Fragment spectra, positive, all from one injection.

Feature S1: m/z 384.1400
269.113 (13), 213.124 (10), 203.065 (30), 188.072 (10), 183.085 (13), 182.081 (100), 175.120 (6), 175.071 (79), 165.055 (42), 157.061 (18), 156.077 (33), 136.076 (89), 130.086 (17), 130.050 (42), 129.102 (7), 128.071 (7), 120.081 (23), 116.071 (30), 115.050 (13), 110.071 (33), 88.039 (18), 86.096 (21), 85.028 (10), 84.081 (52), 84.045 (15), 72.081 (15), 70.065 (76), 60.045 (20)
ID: [M+H]+ of C16H21N3O8; a weak lead is Asp-Ser-Tyr, NC(CC(=O)O)C(=O)NC(CO)C(=O)NC(Cc1ccc(O)cc1)C(=O)O or something close to it. Class: Polypeptides. tR 0.5 min.
Candidates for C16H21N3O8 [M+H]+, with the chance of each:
- Asp-Ser-Tyr, NC(CC(=O)O)C(=O)NC(CO)C(=O)NC(Cc1ccc(O)cc1)C(=O)O (52%)
- something else (48%)
Fragment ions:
- 269.113: C12H17N2O5+
- 213.124: C10H17N2O3+
- 203.065: C7H11N2O5+
- 188.072: C11H10NO2+
- 182.081: C9H12NO3+
- 175.071: C6H11N2O4+
- 165.055: C9H9O3+
- 157.061: C6H9N2O3+
- 156.077: C6H10N3O2+
- 136.076: C8H10NO+
- 130.086: C6H12NO2+
- 130.050: C5H8NO3+
- 129.102: C6H13N2O+
- 128.071: C6H10NO2+
- 120.081: C8H10N+
- 116.071: C5H10NO2+
- 115.050: C4H7N2O2+
- 110.071: C5H8N3+
- 88.039: C3H6NO2+
- 86.096: C5H12N+
- 85.028: C4H5O2+
- 84.081: C5H10N+
- 84.045: C4H6NO+
- 72.081: C4H10N+
- 70.065: C4H8N+
- 60.045: C2H6NO+

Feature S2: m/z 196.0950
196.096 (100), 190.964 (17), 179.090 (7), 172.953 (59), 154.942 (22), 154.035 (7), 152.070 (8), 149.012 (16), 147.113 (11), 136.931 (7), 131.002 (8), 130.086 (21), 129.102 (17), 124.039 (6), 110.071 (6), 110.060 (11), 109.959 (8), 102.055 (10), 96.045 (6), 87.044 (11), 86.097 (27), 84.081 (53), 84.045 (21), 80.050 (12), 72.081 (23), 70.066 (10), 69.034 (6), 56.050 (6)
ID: Best ion formula, uncertain: C8H15NNaO3+. This ion alone may not settle the call. tR 0.3 min.
Fragment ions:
- 196.096: precursor
- 130.086: C6H12NO2+
- 110.060: C6H8NO+
- 102.055: C4H8NO2+
- 96.045: C5H6NO+
- 87.044: C4H7O2+
- 86.097: C5H12N+
- 84.081: C5H10N+
- 84.045: C4H6NO+
- 80.050: C5H6N+
- 72.081: C4H10N+
- 70.066: C4H8N+
- 69.034: C4H5O+
- 56.050: C3H6N+

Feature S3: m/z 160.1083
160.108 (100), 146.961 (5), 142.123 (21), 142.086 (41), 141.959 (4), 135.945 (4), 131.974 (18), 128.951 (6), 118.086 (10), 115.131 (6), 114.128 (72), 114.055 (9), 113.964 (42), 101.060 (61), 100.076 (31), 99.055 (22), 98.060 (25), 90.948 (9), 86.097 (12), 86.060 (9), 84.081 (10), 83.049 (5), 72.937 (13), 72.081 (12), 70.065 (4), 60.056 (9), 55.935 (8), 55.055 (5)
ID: Best ion formula, uncertain: C6H14N3O2+. tR 0.4 min.

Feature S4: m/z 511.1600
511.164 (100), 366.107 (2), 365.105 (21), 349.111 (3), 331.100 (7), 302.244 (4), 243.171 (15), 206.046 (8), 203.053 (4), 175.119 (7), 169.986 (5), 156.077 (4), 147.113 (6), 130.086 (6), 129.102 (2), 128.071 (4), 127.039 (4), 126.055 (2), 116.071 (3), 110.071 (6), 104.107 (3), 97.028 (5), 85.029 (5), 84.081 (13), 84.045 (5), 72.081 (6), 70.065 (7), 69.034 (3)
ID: Precursor loses C6H10O4 to 365.105. Small ions: 116.071 C5H10NO2+, 104.107 C5H14NO+, 85.029 C4H5O2+, 84.081 C5H10N+, 84.045 C4H6NO+, 72.081 C4H10N+, 70.065 C4H8N+. Commonly read as 104.107 (choline), 84.081 (lysine or pipecolate immonium), 84.045 (glutamate or glutamine fragment), though other structures fit. tR 0.3 min.

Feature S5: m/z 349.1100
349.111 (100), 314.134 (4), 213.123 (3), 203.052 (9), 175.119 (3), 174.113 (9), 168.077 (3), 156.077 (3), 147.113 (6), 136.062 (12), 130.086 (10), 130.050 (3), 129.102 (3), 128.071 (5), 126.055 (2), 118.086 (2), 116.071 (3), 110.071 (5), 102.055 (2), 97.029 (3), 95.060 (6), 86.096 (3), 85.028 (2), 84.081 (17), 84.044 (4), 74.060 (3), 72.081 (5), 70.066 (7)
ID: Precursor loses C6H10O4 to 203.052. Small ions: 130.050 C5H8NO3+, 118.086 C5H12NO2+, 116.071 C5H10NO2+, 102.055 C4H8NO2+, 95.060 C5H7N2+, 86.096 C5H12N+, 85.028 C4H5O2+, 84.081 C5H10N+, 84.044 C4H6NO+, 74.060 C3H8NO+, 72.081 C4H10N+, 70.066 C4H8N+. Commonly read as 86.096 (leucine or isoleucine immonium), 84.081 (lysine or pipecolate immonium), 84.044 (glutamate or glutamine fragment), though other structures fit. tR 0.3 min.

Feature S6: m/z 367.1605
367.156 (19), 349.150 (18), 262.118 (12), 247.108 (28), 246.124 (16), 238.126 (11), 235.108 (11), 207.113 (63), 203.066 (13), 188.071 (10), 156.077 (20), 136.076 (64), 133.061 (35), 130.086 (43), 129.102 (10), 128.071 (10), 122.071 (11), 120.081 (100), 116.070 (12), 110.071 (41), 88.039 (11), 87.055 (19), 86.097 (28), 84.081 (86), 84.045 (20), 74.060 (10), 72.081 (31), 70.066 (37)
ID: Ion C16H23N4O6+, likely [M+H]+ of C16H22N4O6; structure open. Class: Polypeptides. tR 0.5 min.
Candidates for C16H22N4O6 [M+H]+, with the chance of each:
- Phe-Ser-Asn, NC(=O)CC(NC(=O)C(CO)NC(=O)C(N)Cc1ccccc1)C(=O)O (6%)
- Ser-Phe-Asn, NC(=O)CC(NC(=O)C(Cc1ccccc1)NC(=O)C(N)CO)C(=O)O (4%)
- Asn-Phe-Ser, NC(=O)CC(N)C(=O)NC(Cc1ccccc1)C(=O)NC(CO)C(=O)O (3%)
- something else (87%)
Fragment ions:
- 349.150: C16H21N4O5+
- 262.118: C13H16N3O3+
- 247.108: C13H15N2O3+
- 246.124: C13H16N3O2+
- 235.108: C12H15N2O3+
- 207.113: C11H15N2O2+
- 203.066: C7H11N2O5+
- 188.071: C11H10NO2+
- 156.077: C6H10N3O2+
- 136.076: C8H10NO+
- 133.061: C4H9N2O3+
- 130.086: C6H12NO2+
- 129.102: C6H13N2O+
- 128.071: C6H10NO2+
- 122.071: C6H8N3+
- 120.081: C8H10N+
- 116.070: C5H10NO2+
- 110.071: C5H8N3+
- 88.039: C3H6NO2+
- 87.055: C3H7N2O+
- 86.097: C5H12N+
- 84.081: C5H10N+
- 84.045: C4H6NO+
- 74.060: C3H8NO+
- 72.081: C4H10N+
- 70.066: C4H8N+

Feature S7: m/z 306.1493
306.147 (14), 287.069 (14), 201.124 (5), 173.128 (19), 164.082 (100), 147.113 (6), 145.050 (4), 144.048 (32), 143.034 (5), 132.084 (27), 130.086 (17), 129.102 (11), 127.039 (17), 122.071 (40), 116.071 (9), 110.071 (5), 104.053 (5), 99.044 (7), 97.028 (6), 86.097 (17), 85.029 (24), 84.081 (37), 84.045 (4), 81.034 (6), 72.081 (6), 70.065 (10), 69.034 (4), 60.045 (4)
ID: Candidate ion formulas, none certain: C12H24N3O4S+, score 0.41. Small ions: 116.071 C5H10NO2+, 86.097 C5H12N+, 85.029 C4H5O2+, 84.081 C5H10N+, 72.081 C4H10N+, 70.065 C4H8N+. Commonly read as 86.097 (leucine or isoleucine immonium), 84.081 (lysine or pipecolate immonium), though other structures fit. tR 0.4 min.

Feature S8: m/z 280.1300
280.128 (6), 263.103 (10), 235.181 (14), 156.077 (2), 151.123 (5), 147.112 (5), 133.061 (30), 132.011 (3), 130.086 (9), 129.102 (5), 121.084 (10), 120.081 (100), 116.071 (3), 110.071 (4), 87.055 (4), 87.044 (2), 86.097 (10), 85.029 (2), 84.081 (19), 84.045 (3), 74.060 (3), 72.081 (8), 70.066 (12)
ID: [M+H]+ of C13H17N3O4; a weak lead is Phe-Asn, NC(=O)CC(NC(=O)C(N)Cc1ccccc1)C(=O)O or something close to it. Class: Carboxylic acids and derivatives. tR 0.4 min.
Candidates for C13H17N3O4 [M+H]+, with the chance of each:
- Phe-Asn, NC(=O)CC(NC(=O)C(N)Cc1ccccc1)C(=O)O (59%)
- something else (41%)
Fragment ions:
- 280.128: precursor
- 263.103: C13H15N2O4+
- 151.123: C9H15N2+
- 133.061: C4H9N2O3+
- 130.086: C6H12NO2+
- 129.102: C6H13N2O+
- 120.081: C8H10N+
- 86.097: C5H12N+
- 84.081: C5H10N+
- 72.081: C4H10N+
- 70.066: C4H8N+

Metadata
Organism or sample type: Mus musculus
Mass spectrometer: Q Exactive
Preparation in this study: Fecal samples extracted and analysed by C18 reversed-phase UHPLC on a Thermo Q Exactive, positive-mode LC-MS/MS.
This injection: time: day 4 of sleep disruption; method: C18 RP UHPLC, Q Exactive, positive mode; latitude and longitude as deposited: 42.06 N, 87.67 W; material: feces; strain: C57BL/6N; medium: regular chow diet; treatment: control (no sleep disruption)
Data set: ONR MouseStudy
MassIVE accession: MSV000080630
